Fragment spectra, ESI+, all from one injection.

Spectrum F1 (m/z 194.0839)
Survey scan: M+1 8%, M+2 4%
194.0842,999 = C7H16NO3S+ (precursor)
72.0813,539 = C4H10N+
123.0109,285 = C3H7O3S+
147.0801,173
135.0440,82
176.9611,45
141.0215,41
71.0734,33
58.0657,25 = C3H8N+
148.1122,22
Ion formula probably C7H16NO3S+. Confidence 0.77. Elutes at 10.5 min. Collision energy 35.

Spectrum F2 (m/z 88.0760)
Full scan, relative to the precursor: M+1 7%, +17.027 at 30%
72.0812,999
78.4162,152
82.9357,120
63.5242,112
Ion formula C4H10NO+; adduct and structure open. This scan alone may not settle the call. Elutes at 10.7 min. Collision energy 35.

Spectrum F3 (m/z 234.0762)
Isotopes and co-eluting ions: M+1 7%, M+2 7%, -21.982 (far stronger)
144.9927,999 = C3H6NaO3S+
234.0753,381 = C7H17NNaO4S+ (precursor)
112.0734,174 = C4H11NNaO+
173.0810,119
217.1070,96
155.0692,62
163.0038,60 = C3H8NaO4S+
[M+Na]+ of C7H17NO4S; best candidate, uncertain: C[N+](C)(CCO)CCCS(=O)(=O)[O-]. Class: Organic sulfonic acids and derivatives. Confidence 0.59. Elutes at 10.9 min. Collision energy 35.
Candidates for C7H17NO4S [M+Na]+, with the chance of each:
- C[N+](C)(CCO)CCCS(=O)(=O)[O-], p=59%
- other, p=41%

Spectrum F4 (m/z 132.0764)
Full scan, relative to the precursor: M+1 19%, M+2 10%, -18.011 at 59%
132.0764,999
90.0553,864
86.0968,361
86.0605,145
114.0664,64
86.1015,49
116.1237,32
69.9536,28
Low-mass fragments fit 90.0553 C3H8NO2+, 86.0605 C4H8NO+. No formula scored well. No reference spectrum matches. Elutes at 10.9 min. Collision energy 35.

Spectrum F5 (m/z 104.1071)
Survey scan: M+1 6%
104.1071,999 = C5H14NO+ (precursor)
60.0814,83 = C3H10N+ protonated trimethylamine
86.0604,22
58.0656,10 = C3H8N+ dimethyliminium
Likely Choline, C[N+](C)(C)CCO (C5H14NO, [M]+). Class: Organonitrogen compounds. Confidence 0.89. Elutes at 10.2 min. Collision energy 35.
Candidates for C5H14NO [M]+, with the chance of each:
- Choline, C[N+](C)(C)CCO, p=89%
- other, p=11%

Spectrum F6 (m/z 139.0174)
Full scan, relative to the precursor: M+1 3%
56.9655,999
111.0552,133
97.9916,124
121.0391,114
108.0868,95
Probably not a sample metabolite as such: calcium adduct ion, CaC4H7N2O+. This scan alone may not settle the call. Confidence 0.89. Elutes at 11.4 min. Collision energy 35.

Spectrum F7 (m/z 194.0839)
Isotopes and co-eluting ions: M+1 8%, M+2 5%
194.0842,999 = C7H16NO3S+ (precursor)
72.0813,501 = C4H10N+
123.0110,289 = C3H7O3S+
147.0801,201
135.0441,83
141.0213,46
71.0735,40
148.1117,28
110.8517,17
Ion formula probably C7H16NO3S+. Confidence 0.77. Elutes at 11.3 min. Collision energy 35.

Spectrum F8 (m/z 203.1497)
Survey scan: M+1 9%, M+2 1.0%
203.1497,999 = C8H19N4O2+ (precursor)
116.0705,614 = C5H10NO2+
158.1283,387 = C7H16N3O+
88.0872,360 = C3H10N3+
70.0656,346 = C4H8N+
172.1075,158 = C7H14N3O2+
115.0866,100 = C5H11N2O+
71.0608,97 = C3H7N2+
158.0922,89 = C6H12N3O2+
133.0969,80 = C5H13N2O2+
[M+H]+ of C8H18N4O2; best candidate, uncertain: Symmetric dimethylarginine, CN=C(NC)NCCCC(N)C(=O)O. Class: Carboxylic acids and derivatives. Confidence 0.53. Elutes at 10.3 min. Collision energy 35.
Candidates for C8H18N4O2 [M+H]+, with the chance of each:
- Symmetric dimethylarginine, CN=C(NC)NCCCC(N)C(=O)O, p=53%
- N,N-dimethylarginine, [H]N=C(NCCCC(N)C(=O)O)N(C)C, p=12%
- other, p=35%

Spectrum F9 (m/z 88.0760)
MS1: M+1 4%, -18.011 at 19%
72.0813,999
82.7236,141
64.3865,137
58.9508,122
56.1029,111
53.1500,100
Ion formula C4H10NO+; adduct and structure open. This scan alone may not settle the call. Elutes at 11.1 min. Collision energy 35.

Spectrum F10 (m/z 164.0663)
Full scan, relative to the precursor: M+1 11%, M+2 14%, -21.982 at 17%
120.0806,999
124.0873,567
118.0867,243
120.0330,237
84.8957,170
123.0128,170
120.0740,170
No formula scored well. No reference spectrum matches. Elutes at 10.7 min. Collision energy 35.

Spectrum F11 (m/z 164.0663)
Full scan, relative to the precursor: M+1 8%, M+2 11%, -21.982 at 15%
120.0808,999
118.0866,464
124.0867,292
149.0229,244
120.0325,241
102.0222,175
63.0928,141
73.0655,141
No formula scored well. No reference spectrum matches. Elutes at 10.3 min. Collision energy 35.

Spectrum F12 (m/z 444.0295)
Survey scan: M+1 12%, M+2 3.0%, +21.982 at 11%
152.0563,999
97.0286,51 = C5H5O2+
[M+H]+ of C10H15N5O11P2; a weak lead is Guanosine diphosphate, Nc1nc(=O)c2ncn(C3OC(COP(=O)(O)OP(=O)(O)O)C(O)C3O)c2[nH]1 or something close to it. Class: Purine nucleotides. Confidence 0.57. Elutes at 10.7 min. Collision energy 35.
Candidates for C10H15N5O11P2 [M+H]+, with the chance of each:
- Guanosine diphosphate, Nc1nc(=O)c2ncn(C3OC(COP(=O)(O)OP(=O)(O)O)C(O)C3O)c2[nH]1, p=50%
- other, p=50%

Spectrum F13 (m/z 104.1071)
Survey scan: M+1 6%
104.1071,999 = C5H14NO+ (precursor)
60.0814,91 = C3H10N+ protonated trimethylamine
86.0603,41
58.0657,11 = C3H8N+ dimethyliminium
87.0443,9
Likely Choline, C[N+](C)(C)CCO (C5H14NO, [M]+). Class: Organonitrogen compounds. Confidence 0.89. Elutes at 11.0 min. Collision energy 35.
Candidates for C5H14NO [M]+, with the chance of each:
- Choline, C[N+](C)(C)CCO, p=89%
- other, p=11%

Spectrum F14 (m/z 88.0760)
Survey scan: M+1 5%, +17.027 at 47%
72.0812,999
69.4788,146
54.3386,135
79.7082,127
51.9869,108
Ion formula C4H10NO+; adduct and structure open. This scan alone may not settle the call. Elutes at 10.3 min. Collision energy 35.

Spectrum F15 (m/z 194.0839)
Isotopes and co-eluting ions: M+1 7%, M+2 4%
194.0841,999 = C7H16NO3S+ (precursor)
72.0813,552 = C4H10N+
123.0109,278 = C3H7O3S+
147.0802,253
135.0435,62
71.0734,36
141.0213,35
148.1119,32
Ion formula probably C7H16NO3S+. Confidence 0.77. Elutes at 10.1 min. Collision energy 35.

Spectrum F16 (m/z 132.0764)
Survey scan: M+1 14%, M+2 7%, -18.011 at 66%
90.0552,999 = C3H8NO2+
132.0766,885 = C4H10N3O2+ (precursor)
86.0969,455
86.0604,258
114.0550,81
[M+H]+ of C4H9N3O2; best candidate, uncertain: Creatine, CN(CC(=O)O)C(=N)N. Class: Carboxylic acids and derivatives. Confidence 0.67. Elutes at 10.5 min. Collision energy 35.
Candidates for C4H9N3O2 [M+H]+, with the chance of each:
- Creatine, CN(CC(=O)O)C(=N)N, p=67%
- other, p=33%

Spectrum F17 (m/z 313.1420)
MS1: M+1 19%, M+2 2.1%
91.0545,999 = C7H7+
149.0229,472 = C8H5O3+
193.1342,63
[M+H]+ of C19H20O4; probably Benzyl butyl phthalate, CCCCOC(=O)c1ccccc1C(=O)OCc1ccccc1 or a near isomer. Class: Benzene and substituted derivatives. Confidence 0.86. Elutes at 11.4 min. Collision energy 35.
Candidates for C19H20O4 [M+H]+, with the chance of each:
- Benzyl butyl phthalate, CCCCOC(=O)c1ccccc1C(=O)OCc1ccccc1, p=86%
- other, p=14%

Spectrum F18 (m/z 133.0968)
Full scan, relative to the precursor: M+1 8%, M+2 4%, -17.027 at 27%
70.0656,999 = C4H8N+
116.0705,849 = C5H10NO2+
115.0866,116 = C5H11N2O+
133.0967,49 = C5H13N2O2+ (precursor)
Likely Ornithine, NCCCC(N)C(=O)O (C5H12N2O2, [M+H]+). Class: Carboxylic acids and derivatives. Confidence 0.83. Elutes at 11.4 min. Collision energy 35.
Candidates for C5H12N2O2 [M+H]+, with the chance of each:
- Ornithine, NCCCC(N)C(=O)O, p=83%
- other, p=17%

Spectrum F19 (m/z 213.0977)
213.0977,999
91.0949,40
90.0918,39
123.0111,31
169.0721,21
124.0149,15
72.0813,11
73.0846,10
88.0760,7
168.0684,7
Ion formula C7H18NO4S+; adduct and structure open. Class: Organic sulfonic acids and derivatives. The selected precursor is its M+1 isotope peak. Confidence 0.98. Elutes at 11.5 min. Collision energy 35.

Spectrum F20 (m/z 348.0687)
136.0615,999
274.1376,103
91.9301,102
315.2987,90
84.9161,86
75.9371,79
Ion C10H15N5O7P+, likely [M+H]+ of C10H14N5O7P; structure open. Confidence 0.70. Elutes at 10.2 min. Collision energy 35.
Candidates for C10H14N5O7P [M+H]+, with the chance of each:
- 2'-Adenylic acid, Nc1ncnc2c1ncn2C1OC(CO)C(O)C1OP(=O)(O)O, p=28%
- 3'-AMP, Nc1ncnc2c1ncn2C1OC(CO)C(OP(=O)(O)O)C1O, p=4%
- adenosine 5'-monophosphate, Nc1ncnc2c1ncn2C1OC(COP(=O)(O)O)C(O)C1O, p=3%
- other, p=65%

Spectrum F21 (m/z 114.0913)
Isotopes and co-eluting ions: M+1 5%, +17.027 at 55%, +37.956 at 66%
70.0657,999 = C4H8N+
88.0766,55 = C4H10NO+
99.0446,31
Ion C6H12NO+, likely [M+H]+ of C6H11NO; structure open. Confidence 0.75. Elutes at 10.2 min. Collision energy 35.
Candidates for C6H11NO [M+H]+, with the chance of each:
- 2,4,5-trimethyl-2,5-dihydro-1,3-oxazole, CC1=NC(C)OC1C, p=26%
- other, p=74%

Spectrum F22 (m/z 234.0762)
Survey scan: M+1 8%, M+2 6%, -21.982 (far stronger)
144.9926,999 = C3H6NaO3S+
234.0752,282 = C7H17NNaO4S+ (precursor)
112.0735,150 = C4H11NNaO+
217.1071,72
173.0809,70
155.0706,51
111.0444,43 = C6H7O2+
163.0033,38
[M+Na]+ of C7H17NO4S; best candidate, uncertain: C[N+](C)(CCO)CCCS(=O)(=O)[O-]. Class: Organic sulfonic acids and derivatives. Confidence 0.59. Elutes at 11.4 min. Collision energy 35.
Candidates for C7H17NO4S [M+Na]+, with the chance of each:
- C[N+](C)(CCO)CCCS(=O)(=O)[O-], p=59%
- other, p=41%

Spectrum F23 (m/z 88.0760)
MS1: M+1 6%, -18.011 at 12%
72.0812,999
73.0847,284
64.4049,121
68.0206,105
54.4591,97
Ion formula C4H10NO+; adduct and structure open. This scan alone may not settle the call. Elutes at 11.5 min. Collision energy 35.

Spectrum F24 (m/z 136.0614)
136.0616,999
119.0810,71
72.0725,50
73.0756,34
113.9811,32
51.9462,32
Ion formula probably C5H6N5+. The spectrum may be mixed. Elutes at 11.5 min. Collision energy 35.

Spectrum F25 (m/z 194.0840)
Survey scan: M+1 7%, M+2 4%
194.0841,999 = C7H16NO3S+ (precursor)
72.0813,593 = C4H10N+
123.0109,290 = C3H7O3S+
147.0801,234
135.0437,75
141.0214,63
71.0734,36
130.0214,22
135.1171,19
59.0497,19
Ion formula probably C7H16NO3S+. Confidence 0.77. Elutes at 10.9 min. Collision energy 35.

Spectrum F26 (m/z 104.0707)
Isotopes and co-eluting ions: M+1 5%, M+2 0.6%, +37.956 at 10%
86.0604,999 = C4H8NO+
104.0707,799 = C4H10NO2+ (precursor)
60.0814,750 = C3H10N+
58.0657,195 = C3H8N+
87.0444,169 = C4H7O2+
57.0341,151 = C3H5O+
75.0445,48 = C3H7O2+
Likely 3-aminoisobutanoic acid, CC(CN)C(=O)O (C4H9NO2, [M+H]+). Class: Carboxylic acids and derivatives. Confidence 0.73. Elutes at 11.2 min. Collision energy 35.
Candidates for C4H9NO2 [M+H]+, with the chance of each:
- 3-aminoisobutanoic acid, CC(CN)C(=O)O, p=73%
- other, p=27%

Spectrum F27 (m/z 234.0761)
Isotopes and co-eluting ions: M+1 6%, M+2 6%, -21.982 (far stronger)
144.9926,999 = C3H6NaO3S+
234.0753,324 = C7H17NNaO4S+ (precursor)
112.0736,140 = C4H11NNaO+
217.1071,123
173.0810,80
155.0699,76
163.0034,61 = C3H8NaO4S+
111.0442,57 = C6H7O2+
153.8833,35
[M+Na]+ of C7H17NO4S; best candidate, uncertain: C[N+](C)(CCO)CCCS(=O)(=O)[O-]. Class: Organic sulfonic acids and derivatives. Confidence 0.59. Elutes at 10.4 min. Collision energy 35.
Candidates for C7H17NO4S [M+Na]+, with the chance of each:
- C[N+](C)(CCO)CCCS(=O)(=O)[O-], p=59%
- other, p=41%

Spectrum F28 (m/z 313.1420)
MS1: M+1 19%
91.0545,999 = C7H7+
149.0230,471 = C8H5O3+
193.1332,76
[M+H]+ of C19H20O4; probably Benzyl butyl phthalate, CCCCOC(=O)c1ccccc1C(=O)OCc1ccccc1 or a near isomer. Class: Benzene and substituted derivatives. Confidence 0.86. Elutes at 10.9 min. Collision energy 35.
Candidates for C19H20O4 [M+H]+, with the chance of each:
- Benzyl butyl phthalate, CCCCOC(=O)c1ccccc1C(=O)OCc1ccccc1, p=86%
- other, p=14%

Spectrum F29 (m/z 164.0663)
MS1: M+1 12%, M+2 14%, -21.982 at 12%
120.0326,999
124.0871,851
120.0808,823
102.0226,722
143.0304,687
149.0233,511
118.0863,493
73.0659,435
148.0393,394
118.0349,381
Probably not a sample metabolite as such: magnesium adduct ion, MgC6H10N3O+. This scan alone may not settle the call. Confidence 0.86. Elutes at 11.1 min. Collision energy 35.

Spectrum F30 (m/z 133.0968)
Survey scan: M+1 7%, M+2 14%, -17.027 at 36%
70.0657,999 = C4H8N+
116.0706,888 = C5H10NO2+
115.0866,126 = C5H11N2O+
133.0967,48 = C5H13N2O2+ (precursor)
88.0220,38
Likely Ornithine, NCCCC(N)C(=O)O (C5H12N2O2, [M+H]+). Class: Carboxylic acids and derivatives. Confidence 0.83. Elutes at 11.0 min. Collision energy 35.
Candidates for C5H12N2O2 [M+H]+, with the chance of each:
- Ornithine, NCCCC(N)C(=O)O, p=83%
- other, p=17%

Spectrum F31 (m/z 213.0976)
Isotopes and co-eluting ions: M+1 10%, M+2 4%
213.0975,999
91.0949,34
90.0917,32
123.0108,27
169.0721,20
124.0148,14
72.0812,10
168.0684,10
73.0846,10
Ion formula C7H18NO4S+; adduct and structure open. Class: Organic sulfonic acids and derivatives. The selected precursor is its M+1 isotope peak. Confidence 0.98. Elutes at 10.4 min. Collision energy 35.

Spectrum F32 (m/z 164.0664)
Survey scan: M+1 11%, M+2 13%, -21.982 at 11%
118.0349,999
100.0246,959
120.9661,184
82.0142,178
Probably not a sample metabolite as such: magnesium adduct ion, MgC6H10N3O+. This scan alone may not settle the call. Confidence 0.88. Elutes at 11.6 min. Collision energy 35.

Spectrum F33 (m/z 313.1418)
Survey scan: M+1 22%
91.0545,999 = C7H7+
149.0229,462 = C8H5O3+
193.1337,66
[M+H]+ of C19H20O4; probably Benzyl butyl phthalate, CCCCOC(=O)c1ccccc1C(=O)OCc1ccccc1 or a near isomer. Class: Benzene and substituted derivatives. Confidence 0.86. Elutes at 10.6 min. Collision energy 35.
Candidates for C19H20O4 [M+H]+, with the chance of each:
- Benzyl butyl phthalate, CCCCOC(=O)c1ccccc1C(=O)OCc1ccccc1, p=86%
- other, p=14%

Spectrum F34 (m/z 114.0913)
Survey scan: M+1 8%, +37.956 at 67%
70.0656,999 = C4H8N+
91.2869,165
88.0764,120 = C4H10NO+
58.5904,58
87.2345,51
74.2979,51
73.7472,48
76.8963,46
Ion C6H12NO+, likely [M+H]+ of C6H11NO; structure open. Confidence 0.72. Elutes at 10.6 min. Collision energy 35.
Candidates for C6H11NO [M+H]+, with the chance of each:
- 2,4,5-trimethyl-2,5-dihydro-1,3-oxazole, CC1=NC(C)OC1C, p=26%
- other, p=74%

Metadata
Sample origin: Mus musculus
Acquired on: Thermo Q Exactive Orbitrap
Genotype: wild type dam
Treatment: 13C-glucose infusion of dam for 3 hours
Material: fetal brain
Health: normal pregnancy (euglycemic)
Time: embryonic day 15
Title: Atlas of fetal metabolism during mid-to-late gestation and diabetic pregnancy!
